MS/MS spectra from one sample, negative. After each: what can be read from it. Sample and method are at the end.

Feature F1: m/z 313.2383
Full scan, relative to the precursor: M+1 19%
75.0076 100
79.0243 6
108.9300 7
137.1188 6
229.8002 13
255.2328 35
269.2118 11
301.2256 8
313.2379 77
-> Ion C18H33O4-, likely [M-H]- of C18H34O4; structure open. RT 21.4 min. CE 25.

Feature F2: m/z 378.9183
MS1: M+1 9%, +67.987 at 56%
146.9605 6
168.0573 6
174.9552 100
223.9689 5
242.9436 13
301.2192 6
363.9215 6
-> Reads as inorganic or metal-containing ion. Confidence 0.80. RT 21.4 min. CE 25.

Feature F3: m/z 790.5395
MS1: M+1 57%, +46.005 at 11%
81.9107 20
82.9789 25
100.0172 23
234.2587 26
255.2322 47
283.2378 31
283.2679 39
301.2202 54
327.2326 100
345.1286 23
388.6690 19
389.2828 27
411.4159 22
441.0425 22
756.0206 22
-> Ion C45H77NO8P-, likely [M-H]- of C45H78NO8P; structure open. RT 21.4 min. CE 25.

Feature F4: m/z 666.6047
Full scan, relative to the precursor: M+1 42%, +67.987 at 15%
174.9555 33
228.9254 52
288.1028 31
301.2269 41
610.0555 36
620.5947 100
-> Best ion formula, uncertain: C41H80NO5-. RT 21.5 min. CE 25.

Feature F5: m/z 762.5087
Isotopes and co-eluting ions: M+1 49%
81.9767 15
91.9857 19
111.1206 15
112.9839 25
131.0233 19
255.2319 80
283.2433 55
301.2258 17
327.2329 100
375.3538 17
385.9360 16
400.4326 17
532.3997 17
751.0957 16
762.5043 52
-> Likely the lipid PE 38:6 (C43H74NO8P, [M-H]-). This scan alone may not settle the call. Confidence 0.82. RT 21.5 min. CE 25.
Annotated peaks: 255.2319 = C16H31O2-; 283.2433 = C21H31-; 327.2329 = C22H31O2-; 532.3997 = C32H54NO5-; 762.5043 = C43H73NO8P- precursor

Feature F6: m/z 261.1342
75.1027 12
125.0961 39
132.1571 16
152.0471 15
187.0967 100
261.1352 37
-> Best ion formula, uncertain: C12H21O6-. Confidence 0.88. The spectrum may be mixed. RT 21.5 min. CE 25.
Annotated peaks: 125.0961 = C8H13O-; 187.0967 = C9H15O4- (C3H6O2 lost); 261.1352 = C12H21O6- precursor

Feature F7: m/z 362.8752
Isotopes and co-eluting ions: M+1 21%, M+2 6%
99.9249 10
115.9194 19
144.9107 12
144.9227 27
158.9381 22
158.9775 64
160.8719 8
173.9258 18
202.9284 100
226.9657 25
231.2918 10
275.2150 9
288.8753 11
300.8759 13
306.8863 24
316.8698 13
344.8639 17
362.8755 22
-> Reads as inorganic or metal-containing ion. Confidence 0.80. RT 21.5 min. CE 25.

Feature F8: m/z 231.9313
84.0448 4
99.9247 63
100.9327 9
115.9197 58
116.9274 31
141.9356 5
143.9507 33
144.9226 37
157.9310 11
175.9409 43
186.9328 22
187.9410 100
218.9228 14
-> Reads as inorganic or metal-containing ion. Confidence 0.80. RT 21.5 min. CE 25.

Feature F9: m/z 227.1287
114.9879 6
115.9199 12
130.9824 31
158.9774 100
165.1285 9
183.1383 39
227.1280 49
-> Composition C12H19O4-; not identified further. The spectrum may be mixed. RT 21.5 min. CE 25.

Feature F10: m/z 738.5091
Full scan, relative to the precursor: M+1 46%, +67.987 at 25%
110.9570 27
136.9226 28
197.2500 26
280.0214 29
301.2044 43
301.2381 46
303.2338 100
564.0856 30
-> Tentatively the lipid PE 36:4 (C41H74NO8P, [M-H]-). Confidence 0.59. RT 21.5 min. CE 25.
Annotated peaks: 301.2044 = C19H27NO2-•; 301.2381 = C17H33O4-

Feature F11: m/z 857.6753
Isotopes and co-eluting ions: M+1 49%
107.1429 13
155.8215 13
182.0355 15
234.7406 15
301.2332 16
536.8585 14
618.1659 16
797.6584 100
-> Best ion formula, uncertain: C48H94N2O8P-. RT 21.5 min. CE 25.

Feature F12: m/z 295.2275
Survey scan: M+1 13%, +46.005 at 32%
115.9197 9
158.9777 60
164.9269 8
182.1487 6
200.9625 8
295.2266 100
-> Reads as inorganic or metal-containing ion. Confidence 0.80. RT 21.5 min. CE 25.

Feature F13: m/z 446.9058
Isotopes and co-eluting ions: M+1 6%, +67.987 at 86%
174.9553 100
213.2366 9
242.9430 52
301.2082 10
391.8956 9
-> Reads as inorganic or metal-containing ion. Confidence 0.65. RT 21.5 min. CE 25.

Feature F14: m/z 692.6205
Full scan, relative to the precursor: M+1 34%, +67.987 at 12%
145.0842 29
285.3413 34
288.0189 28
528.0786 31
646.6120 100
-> Composition C43H82NO5-; not identified further. RT 21.5 min. CE 25.

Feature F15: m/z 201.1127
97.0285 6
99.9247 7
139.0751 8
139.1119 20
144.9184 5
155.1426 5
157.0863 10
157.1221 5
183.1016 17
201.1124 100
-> Best ion formula, uncertain: C10H17O4-. This scan alone may not settle the call. Confidence 0.90. The spectrum may be mixed. RT 21.5 min. CE 25.
Annotated peaks: 97.0285 = C5H5O2-; 139.1119 = C9H15O- (CH2O3 lost); 157.0863 = C8H13O3- (C2H4O lost); 183.1016 = C10H15O3- (H2O lost); 201.1124 = C10H17O4- precursor

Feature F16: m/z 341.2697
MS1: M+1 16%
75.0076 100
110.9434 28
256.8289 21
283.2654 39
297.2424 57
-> Best ion formula, uncertain: C20H37O4-. RT 21.5 min. CE 25.

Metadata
Organism: Mus musculus
MS platform: Thermo Q Exactive Plus Orbitrap
Run details: treatment: 24 h fasting, no NAC; material: liver; genotype: wild type; method: negative mode, reversed phase C18; chromatography: Reversed phase; ACQUITY UPLC CSH C18 (100 x 2.1mm,1.7um)
Study: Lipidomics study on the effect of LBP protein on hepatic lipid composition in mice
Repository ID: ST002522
